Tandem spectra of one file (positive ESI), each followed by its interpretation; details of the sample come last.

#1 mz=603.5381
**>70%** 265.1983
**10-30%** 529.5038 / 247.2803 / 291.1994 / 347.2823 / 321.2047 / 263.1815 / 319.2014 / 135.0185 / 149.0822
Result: Tentative composition C39H71O4+. Some main peaks are unassigned, so the spectrum may be mixed. tR 17.4 min.

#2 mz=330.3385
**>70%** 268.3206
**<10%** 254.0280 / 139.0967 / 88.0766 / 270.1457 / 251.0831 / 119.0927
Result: Tentative composition C20H44NO2+. tR 17.4 min.

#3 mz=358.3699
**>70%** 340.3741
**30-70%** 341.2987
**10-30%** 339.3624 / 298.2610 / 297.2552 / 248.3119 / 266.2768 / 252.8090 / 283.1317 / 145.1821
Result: Tentative composition C22H48NO2+. tR 17.4 min.

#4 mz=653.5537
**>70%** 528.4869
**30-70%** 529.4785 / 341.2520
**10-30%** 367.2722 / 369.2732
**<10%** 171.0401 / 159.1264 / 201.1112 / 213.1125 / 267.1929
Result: Ion formula C43H73O4+; adduct and structure open. A better scan would help confirm this. Some main peaks are unassigned, so the spectrum may be mixed. tR 17.4 min.

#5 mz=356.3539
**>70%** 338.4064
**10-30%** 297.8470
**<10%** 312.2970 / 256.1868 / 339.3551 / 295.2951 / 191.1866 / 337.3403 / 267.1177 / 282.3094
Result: Tentative composition C22H46NO2+. Some main peaks are unassigned, so the spectrum may be mixed. tR 17.5 min.

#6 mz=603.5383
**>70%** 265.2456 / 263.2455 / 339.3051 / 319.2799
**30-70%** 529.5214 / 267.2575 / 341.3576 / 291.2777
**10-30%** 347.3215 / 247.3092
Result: Tentative composition C39H71O4+. A better scan would help confirm this. Some main peaks are unassigned, so the spectrum may be mixed. tR 17.5 min.

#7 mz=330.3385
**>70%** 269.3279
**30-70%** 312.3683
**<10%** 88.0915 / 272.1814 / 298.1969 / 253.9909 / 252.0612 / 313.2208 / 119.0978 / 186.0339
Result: Tentative composition C20H44NO2+. tR 17.5 min.

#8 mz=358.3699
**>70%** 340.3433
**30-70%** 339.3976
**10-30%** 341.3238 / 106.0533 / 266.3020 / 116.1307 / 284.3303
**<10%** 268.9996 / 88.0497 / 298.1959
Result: Tentative composition C22H48NO2+. Some main peaks are unassigned, so the spectrum may be mixed. tR 17.5 min.

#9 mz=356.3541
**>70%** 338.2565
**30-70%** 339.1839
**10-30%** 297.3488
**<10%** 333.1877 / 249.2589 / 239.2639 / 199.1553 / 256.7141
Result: Tentative composition C22H46NO2+. Some main peaks are unassigned, so the spectrum may be mixed. tR 17.6 min.

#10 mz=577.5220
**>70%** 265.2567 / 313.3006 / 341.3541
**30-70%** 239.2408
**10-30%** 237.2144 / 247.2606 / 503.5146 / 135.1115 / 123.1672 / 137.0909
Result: Tentative composition C37H69O4+. A better scan would help confirm this. Some main peaks are unassigned, so the spectrum may be mixed. tR 17.6 min.

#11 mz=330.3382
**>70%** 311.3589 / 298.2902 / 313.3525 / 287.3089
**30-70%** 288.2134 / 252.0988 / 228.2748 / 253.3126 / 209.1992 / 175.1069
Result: Tentative composition C20H44NO2+. Some main peaks are unassigned, so the spectrum may be mixed. tR 17.7 min.

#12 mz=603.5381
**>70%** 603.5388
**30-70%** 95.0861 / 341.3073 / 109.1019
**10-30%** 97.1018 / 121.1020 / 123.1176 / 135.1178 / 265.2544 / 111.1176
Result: Ion C39H71O4+, likely [M+H-H2O]+ of C39H72O5; structure open. Likely class: Glycerolipids. tR 17.8 min.
Assigned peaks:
  603.5388 = C39H71O4+ precursor
  341.3073 = C21H41O3+
  265.2544 = C18H33O+
  135.1178 = C10H15+
  123.1176 = C9H15+
  121.1020 = C9H13+
  111.1176 = C8H15+
  109.1019 = C8H13+
  97.1018 = C7H13+
  95.0861 = C7H11+

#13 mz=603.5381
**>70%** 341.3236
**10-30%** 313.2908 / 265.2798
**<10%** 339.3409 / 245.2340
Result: Tentative composition C39H71O4+. A better scan would help confirm this. tR 17.8 min.

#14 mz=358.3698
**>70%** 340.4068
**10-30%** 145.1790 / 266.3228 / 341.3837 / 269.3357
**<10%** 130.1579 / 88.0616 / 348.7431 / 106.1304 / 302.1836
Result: Tentative composition C22H48NO2+. Some main peaks are unassigned, so the spectrum may be mixed. tR 17.9 min.

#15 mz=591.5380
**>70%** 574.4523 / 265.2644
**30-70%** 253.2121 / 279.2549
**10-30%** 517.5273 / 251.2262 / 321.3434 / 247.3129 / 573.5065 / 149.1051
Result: Tentative composition C38H71O4+. Some main peaks are unassigned, so the spectrum may be mixed. tR 17.9 min.

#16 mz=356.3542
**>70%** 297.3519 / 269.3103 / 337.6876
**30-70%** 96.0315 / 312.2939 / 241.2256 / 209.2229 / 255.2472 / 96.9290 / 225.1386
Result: Ion formula C22H46NO2+; adduct and structure open. tR 17.9 min.

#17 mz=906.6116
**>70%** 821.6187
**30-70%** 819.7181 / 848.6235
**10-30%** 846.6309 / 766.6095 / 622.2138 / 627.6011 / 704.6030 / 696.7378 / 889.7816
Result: Tentative composition C47H89NO13P+. A better scan would help confirm this. tR 17.9 min.

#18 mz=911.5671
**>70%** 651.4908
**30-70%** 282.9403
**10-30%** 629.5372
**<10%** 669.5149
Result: Tentatively the lipid PI 38:3 (C47H85O13P, [M+Na]+). A better scan would help confirm this. tR 17.9 min.
Assigned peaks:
  669.5149 = C42H69O6+
  651.4908 = C40H69NaO3P+
  629.5372 = C37H73O7+

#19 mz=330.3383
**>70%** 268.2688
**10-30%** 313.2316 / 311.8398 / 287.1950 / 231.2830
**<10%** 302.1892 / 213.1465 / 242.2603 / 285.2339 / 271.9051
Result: Tentative composition C20H44NO2+. Some main peaks are unassigned, so the spectrum may be mixed. tR 18.0 min.

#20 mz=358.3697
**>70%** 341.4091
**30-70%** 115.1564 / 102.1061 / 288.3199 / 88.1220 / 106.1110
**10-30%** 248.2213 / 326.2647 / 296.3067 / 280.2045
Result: Tentative composition C22H48NO2+. tR 18.0 min.

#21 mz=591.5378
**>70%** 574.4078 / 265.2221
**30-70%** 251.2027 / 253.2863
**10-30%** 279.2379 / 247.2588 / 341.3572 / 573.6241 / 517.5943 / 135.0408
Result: Tentative composition C38H71O4+. Some main peaks are unassigned, so the spectrum may be mixed. tR 18.0 min.

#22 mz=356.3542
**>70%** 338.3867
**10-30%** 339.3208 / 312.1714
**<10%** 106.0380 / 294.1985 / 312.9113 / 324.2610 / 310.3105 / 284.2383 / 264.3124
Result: Ion formula C22H46NO2+; adduct and structure open. Some main peaks are unassigned, so the spectrum may be mixed. tR 18.1 min.

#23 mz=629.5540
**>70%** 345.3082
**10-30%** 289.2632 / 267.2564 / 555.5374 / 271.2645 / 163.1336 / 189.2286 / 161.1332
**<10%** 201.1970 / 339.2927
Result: Tentative composition C41H73O4+. Some main peaks are unassigned, so the spectrum may be mixed. tR 18.1 min.

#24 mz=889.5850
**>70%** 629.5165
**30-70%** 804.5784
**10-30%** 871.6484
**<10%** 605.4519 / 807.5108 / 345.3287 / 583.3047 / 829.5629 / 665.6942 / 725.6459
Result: Tentatively the lipid PI 38:3 (C47H85O13P, [M+H]+). A better scan would help confirm this. tR 18.1 min.
Assigned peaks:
  829.5629 = C45H82O11P+ loss of C2H4O2
  804.5784 = C47H80O10+•
  629.5165 = C40H69O5+

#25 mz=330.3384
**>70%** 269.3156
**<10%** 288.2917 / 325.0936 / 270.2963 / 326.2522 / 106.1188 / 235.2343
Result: Ion formula C20H44NO2+; adduct and structure open. Some main peaks are unassigned, so the spectrum may be mixed. tR 18.1 min.

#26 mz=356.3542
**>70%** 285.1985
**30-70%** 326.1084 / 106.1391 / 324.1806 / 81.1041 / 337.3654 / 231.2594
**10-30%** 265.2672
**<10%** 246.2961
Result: Ion formula C22H46NO2+; adduct and structure open. tR 18.2 min.

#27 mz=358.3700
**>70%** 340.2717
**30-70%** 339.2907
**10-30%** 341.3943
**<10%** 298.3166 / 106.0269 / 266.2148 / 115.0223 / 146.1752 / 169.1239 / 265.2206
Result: Tentative composition C22H48NO2+. Some main peaks are unassigned, so the spectrum may be mixed. tR 18.3 min.

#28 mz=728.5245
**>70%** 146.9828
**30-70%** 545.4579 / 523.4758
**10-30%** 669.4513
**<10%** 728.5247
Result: Ion C38H76NNaO8P+, likely [M+Na]+ of C38H76NO8P; structure open. Likely class: Glycerophospholipids. tR 18.3 min.
Assigned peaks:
  728.5247 = C38H76NNaO8P+ precursor
  669.4513 = C35H67NaO8P+ loss of C3H9N
  545.4579 = C33H62NaO4+ loss of C5H14NO4P
  523.4758 = C33H63O4+
  146.9828 = C2H5NaO4P+

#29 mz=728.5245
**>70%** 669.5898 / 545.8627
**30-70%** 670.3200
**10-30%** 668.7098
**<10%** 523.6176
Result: Ion formula C38H76NNaO8P+; adduct and structure open. A better scan would help confirm this. Some main peaks are unassigned, so the spectrum may be mixed. tR 18.3 min.

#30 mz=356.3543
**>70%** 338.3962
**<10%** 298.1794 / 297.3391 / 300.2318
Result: Tentative composition C22H46NO2+. Some main peaks are unassigned, so the spectrum may be mixed. tR 18.4 min.

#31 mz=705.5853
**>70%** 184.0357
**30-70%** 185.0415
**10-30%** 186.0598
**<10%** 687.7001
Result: Tentative composition C47H77O4+. A better scan would help confirm this. Some main peaks are unassigned, so the spectrum may be mixed. tR 18.4 min.

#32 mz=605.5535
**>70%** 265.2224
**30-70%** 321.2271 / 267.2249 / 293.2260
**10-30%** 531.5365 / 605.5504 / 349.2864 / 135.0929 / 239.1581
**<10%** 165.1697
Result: Ion formula C39H73O4+; adduct and structure open. A better scan would help confirm this. Some main peaks are unassigned, so the spectrum may be mixed. tR 18.7 min.

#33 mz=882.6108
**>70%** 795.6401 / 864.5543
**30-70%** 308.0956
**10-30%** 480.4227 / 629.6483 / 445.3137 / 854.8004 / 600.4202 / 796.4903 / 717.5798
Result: Tentative composition C45H89NO13P+. Another ion of the same compound would help confirm this. tR 18.8 min.

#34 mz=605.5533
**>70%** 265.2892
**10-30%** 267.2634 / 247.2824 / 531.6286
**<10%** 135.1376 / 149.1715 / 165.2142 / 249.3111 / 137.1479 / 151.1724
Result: Tentative composition C39H73O4+. tR 19.0 min.

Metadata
Organism: Homo sapiens
MS platform: LTQ Orbitrap Velos
Time: 48 h
Material: cells
Strain: HEK293T
Treatment: GFP plasmid
Dataset: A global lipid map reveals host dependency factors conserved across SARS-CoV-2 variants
